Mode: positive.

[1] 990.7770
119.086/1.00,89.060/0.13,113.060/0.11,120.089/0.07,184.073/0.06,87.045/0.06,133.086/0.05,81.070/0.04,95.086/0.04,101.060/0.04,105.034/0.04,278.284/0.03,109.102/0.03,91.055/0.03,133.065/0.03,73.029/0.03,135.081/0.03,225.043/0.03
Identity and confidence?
Small ions: 89.060 C4H9O2+, 87.045 C4H7O2+. Eluted at 51.0 min.

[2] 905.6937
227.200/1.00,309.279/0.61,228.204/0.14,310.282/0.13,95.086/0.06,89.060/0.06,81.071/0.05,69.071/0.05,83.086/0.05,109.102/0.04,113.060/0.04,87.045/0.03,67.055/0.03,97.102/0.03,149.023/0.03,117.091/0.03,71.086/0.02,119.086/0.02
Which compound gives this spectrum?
Small ions: 89.060 C4H9O2+, 81.071 C6H9+, 69.071 C5H9+. Eluted at 51.0 min.

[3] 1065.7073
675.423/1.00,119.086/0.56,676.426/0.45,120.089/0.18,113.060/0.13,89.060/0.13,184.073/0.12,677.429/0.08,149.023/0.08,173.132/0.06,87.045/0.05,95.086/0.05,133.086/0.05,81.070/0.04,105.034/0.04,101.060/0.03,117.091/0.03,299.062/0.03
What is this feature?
Small ions: 89.060 C4H9O2+, 87.045 C4H7O2+. Eluted at 51.0 min.

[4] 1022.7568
119.086/1.00 C9H11+,89.060/0.47 C4H9O2+,113.060/0.41 C6H9O2+,87.045/0.22 C4H7O2+,117.091/0.18 C6H13O2+,120.089/0.17,184.073/0.16,278.284/0.15 C19H36N+,81.071/0.15 C6H9+,95.086/0.14 C7H11+,133.086/0.14,105.034/0.14 C7H5O+,91.059/0.12,115.076/0.12 C6H11O2+,101.060/0.11 C5H9O2+,225.043/0.11,299.061/0.10,73.029/0.10 C3H5O2+
Best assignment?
Ion formula probably C51H108NO18+. The call may need more than this one scan. Estimated probability 0.55. Eluted at 51.0 min.

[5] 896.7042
227.200/1.00 C14H27O2+,283.263/0.93 C18H35O2+,255.232/0.25 C16H31O2+,284.266/0.19,228.204/0.17,89.060/0.05,256.235/0.03,95.086/0.03,87.045/0.03,71.086/0.03,92.038/0.02,85.102/0.02,73.029/0.02,81.070/0.02,83.086/0.01,109.101/0.01,117.091/0.01,284.296/0.01
What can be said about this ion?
[M+NH4]+ of C48H94O13; a weak lead is CCCCCCCCCCCCCCCC(=O)OCCOCCOCCOCCOCCOCCOCCOCCOCCOCCOC(=O)CCCCCCCCCCC or something close to it. Class: Glycerolipids. Estimated probability 0.60. Eluted at 51.0 min.
Ranked candidates for C48H94O13 [M+NH4]+: CCCCCCCCCCCCCCCC(=O)OCCOCCOCCOCCOCCOCCOCCOCCOCCOCCOC(=O)CCCCCCCCCCC (60%) | not listed (40%)

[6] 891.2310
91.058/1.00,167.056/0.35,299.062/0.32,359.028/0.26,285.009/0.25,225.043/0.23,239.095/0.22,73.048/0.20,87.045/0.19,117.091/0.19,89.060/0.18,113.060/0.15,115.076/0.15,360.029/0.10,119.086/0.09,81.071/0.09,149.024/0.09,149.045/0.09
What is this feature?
Reads as siloxane background ion. A better scan would help confirm this. Estimated probability 0.92. Eluted at 51.1 min.

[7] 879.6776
227.200/1.00 C14H27O2+,283.263/0.93 C18H35O2+,255.232/0.22 C16H31O2+,284.266/0.18,228.204/0.15,95.086/0.05 C7H11+,256.235/0.04,89.060/0.04,87.045/0.04,81.071/0.03,71.086/0.03,117.091/0.02,115.076/0.02,83.086/0.02,85.102/0.02,67.055/0.02,69.071/0.02,119.086/0.02
Best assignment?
Ion formula probably C48H95O13+. Another ion of the same compound would help confirm this. Estimated probability 0.75. Eluted at 51.1 min.

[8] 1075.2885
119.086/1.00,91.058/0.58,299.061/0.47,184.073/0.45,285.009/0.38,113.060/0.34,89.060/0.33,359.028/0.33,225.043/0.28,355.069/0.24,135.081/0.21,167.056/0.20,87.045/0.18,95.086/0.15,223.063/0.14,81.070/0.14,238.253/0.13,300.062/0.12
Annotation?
Small ions: 89.060 C4H9O2+, 87.045 C4H7O2+, 81.070 C6H9+. Commonly read as 89.060 (polyethylene glycol unit), though other structures fit. Eluted at 51.1 min.

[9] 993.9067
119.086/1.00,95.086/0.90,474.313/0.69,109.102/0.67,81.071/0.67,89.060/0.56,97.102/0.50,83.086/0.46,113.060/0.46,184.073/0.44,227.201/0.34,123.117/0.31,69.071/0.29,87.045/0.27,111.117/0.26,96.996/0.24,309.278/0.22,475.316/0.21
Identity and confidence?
Small ions: 111.117 C8H15+, 97.102 C7H13+, 89.060 C4H9O2+, 87.045 C4H7O2+, 83.086 C6H11+, 81.071 C6H9+, 69.071 C5H9+. Commonly read as 89.060 (polyethylene glycol unit), though other structures fit. Eluted at 51.2 min.

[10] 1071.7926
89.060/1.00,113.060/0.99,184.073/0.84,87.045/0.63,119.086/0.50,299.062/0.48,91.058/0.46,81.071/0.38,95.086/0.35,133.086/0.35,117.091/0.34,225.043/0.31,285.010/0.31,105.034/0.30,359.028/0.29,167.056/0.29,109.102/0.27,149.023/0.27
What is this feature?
Small ions: 89.060 C4H9O2+, 87.045 C4H7O2+, 81.071 C6H9+. Commonly read as 89.060 (polyethylene glycol unit), though other structures fit. Eluted at 51.2 min.

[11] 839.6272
117.091/1.00 C6H13O2+,227.200/0.67 C14H27O2+,175.133/0.61 C9H19O3+,149.023/0.51,184.073/0.50 C5H15NO4P+,255.232/0.42 C16H31O2+,133.086/0.35,157.122/0.34 C9H17O2+,307.263/0.33,256.235/0.31,233.174/0.21 C12H25O4+,299.062/0.19,173.133/0.15 C13H17+,225.043/0.14 C9H10N2O3P+,451.374/0.14,119.086/0.13 C9H11+,580.567/0.12 C37H74NO3+,257.238/0.11
What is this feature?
Ion formula probably C47H88N2O8P+. Another ion of the same compound would help confirm this. Estimated probability 0.79. Eluted at 51.2 min.

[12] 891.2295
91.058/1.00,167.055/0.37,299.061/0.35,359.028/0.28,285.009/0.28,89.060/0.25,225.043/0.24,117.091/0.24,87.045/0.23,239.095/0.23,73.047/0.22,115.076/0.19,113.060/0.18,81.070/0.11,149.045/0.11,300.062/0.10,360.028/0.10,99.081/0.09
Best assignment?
Small ions: 89.060 C4H9O2+, 87.045 C4H7O2+, 81.070 C6H9+. Commonly read as 89.060 (polyethylene glycol unit), though other structures fit. Eluted at 51.2 min.

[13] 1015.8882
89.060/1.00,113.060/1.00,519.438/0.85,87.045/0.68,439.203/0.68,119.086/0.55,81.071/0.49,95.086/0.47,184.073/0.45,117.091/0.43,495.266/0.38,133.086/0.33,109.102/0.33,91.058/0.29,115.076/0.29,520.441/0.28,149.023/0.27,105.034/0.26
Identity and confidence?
Small ions: 89.060 C4H9O2+, 87.045 C4H7O2+, 81.071 C6H9+. Commonly read as 89.060 (polyethylene glycol unit), though other structures fit. Eluted at 51.2 min.

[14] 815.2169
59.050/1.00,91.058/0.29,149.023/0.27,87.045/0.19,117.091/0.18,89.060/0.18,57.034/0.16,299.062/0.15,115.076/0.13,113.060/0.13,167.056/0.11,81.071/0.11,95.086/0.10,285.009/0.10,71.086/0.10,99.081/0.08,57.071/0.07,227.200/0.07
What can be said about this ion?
Small ions: 89.060 C4H9O2+, 87.045 C4H7O2+, 81.071 C6H9+, 71.086 C5H11+, 59.050 C3H7O+, 57.071 C4H9+, 57.034 C3H5O+. Commonly read as 89.060 (polyethylene glycol unit), though other structures fit. Eluted at 51.2 min.

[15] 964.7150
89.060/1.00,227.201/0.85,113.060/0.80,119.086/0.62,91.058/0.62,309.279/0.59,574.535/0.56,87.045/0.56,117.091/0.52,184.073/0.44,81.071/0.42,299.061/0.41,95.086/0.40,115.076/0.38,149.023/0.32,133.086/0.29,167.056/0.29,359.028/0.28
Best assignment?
Small ions: 89.060 C4H9O2+, 87.045 C4H7O2+, 81.071 C6H9+. Commonly read as 89.060 (polyethylene glycol unit), though other structures fit. Eluted at 51.3 min.

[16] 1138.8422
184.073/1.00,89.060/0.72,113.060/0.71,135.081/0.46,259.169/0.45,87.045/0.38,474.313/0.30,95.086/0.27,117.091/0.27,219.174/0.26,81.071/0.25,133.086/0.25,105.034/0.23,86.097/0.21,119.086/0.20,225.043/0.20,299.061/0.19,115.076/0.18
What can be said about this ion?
Small ions: 89.060 C4H9O2+, 87.045 C4H7O2+, 86.097 C5H12N+, 81.071 C6H9+. Commonly read as 89.060 (polyethylene glycol unit), though other structures fit. Eluted at 51.3 min.

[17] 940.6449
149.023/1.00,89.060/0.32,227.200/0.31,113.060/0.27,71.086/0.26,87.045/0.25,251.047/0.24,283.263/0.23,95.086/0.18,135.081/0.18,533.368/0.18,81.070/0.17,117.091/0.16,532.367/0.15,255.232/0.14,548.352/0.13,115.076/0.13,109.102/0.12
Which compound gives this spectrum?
Small ions: 89.060 C4H9O2+, 87.045 C4H7O2+, 81.070 C6H9+, 71.086 C5H11+. Commonly read as 89.060 (polyethylene glycol unit), though other structures fit. Eluted at 51.4 min.

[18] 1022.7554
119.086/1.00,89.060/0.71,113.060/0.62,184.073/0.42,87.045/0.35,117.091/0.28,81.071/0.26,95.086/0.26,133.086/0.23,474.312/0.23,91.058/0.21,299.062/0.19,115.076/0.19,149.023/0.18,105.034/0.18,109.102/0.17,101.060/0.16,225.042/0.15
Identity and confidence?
Small ions: 89.060 C4H9O2+, 87.045 C4H7O2+, 81.071 C6H9+. Commonly read as 89.060 (polyethylene glycol unit), though other structures fit. Eluted at 51.4 min.

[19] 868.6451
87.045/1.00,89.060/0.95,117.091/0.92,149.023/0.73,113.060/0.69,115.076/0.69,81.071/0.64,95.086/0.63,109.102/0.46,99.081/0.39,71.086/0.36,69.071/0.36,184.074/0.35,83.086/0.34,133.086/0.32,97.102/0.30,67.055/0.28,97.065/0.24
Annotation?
Small ions: 97.102 C7H13+, 89.060 C4H9O2+, 87.045 C4H7O2+, 83.086 C6H11+, 81.071 C6H9+, 71.086 C5H11+, 69.071 C5H9+, 67.055 C5H7+. Commonly read as 89.060 (polyethylene glycol unit), though other structures fit. Eluted at 51.4 min.

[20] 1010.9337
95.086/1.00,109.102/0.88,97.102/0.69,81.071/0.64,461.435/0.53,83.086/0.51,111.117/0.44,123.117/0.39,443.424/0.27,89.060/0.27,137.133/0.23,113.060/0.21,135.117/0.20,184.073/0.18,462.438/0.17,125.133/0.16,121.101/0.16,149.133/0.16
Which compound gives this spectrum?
Small ions: 125.133 C9H17+, 111.117 C8H15+, 97.102 C7H13+, 89.060 C4H9O2+, 83.086 C6H11+, 81.071 C6H9+. Commonly read as 89.060 (polyethylene glycol unit), though other structures fit. Eluted at 51.4 min.

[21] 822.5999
184.073/1.00 C5H15NO4P+,115.076/0.70 C6H11O2+,117.091/0.69 C6H13O2+,149.023/0.56,227.201/0.44 C14H27O2+,299.062/0.39,175.133/0.38 C9H19O3+,133.086/0.31,307.263/0.24 C20H35O2+,359.028/0.23,119.086/0.22 C9H11+,157.122/0.22 C9H17O2+,255.232/0.21 C16H31O2+,285.009/0.19,225.043/0.19,361.026/0.18,301.059/0.17,355.070/0.17
Best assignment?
Ion formula probably C47H85NO8P+. A better scan would help confirm this. Estimated probability 0.85. Eluted at 51.4 min.

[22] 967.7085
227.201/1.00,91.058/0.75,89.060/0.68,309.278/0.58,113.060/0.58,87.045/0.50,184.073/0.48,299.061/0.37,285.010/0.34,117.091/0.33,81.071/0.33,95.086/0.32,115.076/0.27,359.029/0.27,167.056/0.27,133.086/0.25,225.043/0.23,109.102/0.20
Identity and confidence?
Small ions: 89.060 C4H9O2+, 87.045 C4H7O2+, 81.071 C6H9+. Commonly read as 89.060 (polyethylene glycol unit), though other structures fit. Eluted at 51.4 min.

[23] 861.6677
227.200/1.00 C14H27O2+,309.279/0.60 C20H37O2+,228.204/0.15,310.282/0.14,95.086/0.08 C7H11+,89.060/0.07,87.045/0.06 C4H7O2+,69.071/0.06 C5H9+,83.086/0.06 C6H11+,117.091/0.05 C6H13O2+,81.070/0.05 C6H9+,115.076/0.04 C6H11O2+,97.102/0.04 C7H13+,109.102/0.04,113.060/0.04,71.086/0.03,67.055/0.03,99.081/0.03
Identity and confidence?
Ion formula probably C48H93O12+. Another ion of the same compound would help confirm this. Estimated probability 0.78. Eluted at 51.4 min.

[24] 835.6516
227.200/1.00 C14H27O2+,255.232/0.90 C16H31O2+,283.263/0.87 C18H35O2+,256.235/0.18,284.266/0.16,228.204/0.15,59.050/0.13 C3H7O+,149.023/0.07,95.086/0.05 C7H11+,71.086/0.05 C5H11+,81.070/0.05 C6H9+,89.060/0.04,85.102/0.04,69.071/0.03,87.045/0.03,83.086/0.03,117.091/0.03,184.074/0.03
Identity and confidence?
Ion formula probably C46H91O12+. Another ion of the same compound would help confirm this. Estimated probability 0.84. Eluted at 51.5 min.

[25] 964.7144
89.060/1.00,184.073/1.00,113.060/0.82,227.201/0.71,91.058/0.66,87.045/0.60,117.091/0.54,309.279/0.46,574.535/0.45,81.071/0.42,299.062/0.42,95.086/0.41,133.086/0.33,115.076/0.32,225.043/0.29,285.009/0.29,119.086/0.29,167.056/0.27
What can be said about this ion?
Small ions: 89.060 C4H9O2+, 87.045 C4H7O2+, 81.071 C6H9+. Commonly read as 89.060 (polyethylene glycol unit), though other structures fit. Eluted at 51.5 min.

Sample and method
Sample origin: Theonella swinhoei
Acquired on: Q Exactive
Strain: yellow chemotype
Dataset: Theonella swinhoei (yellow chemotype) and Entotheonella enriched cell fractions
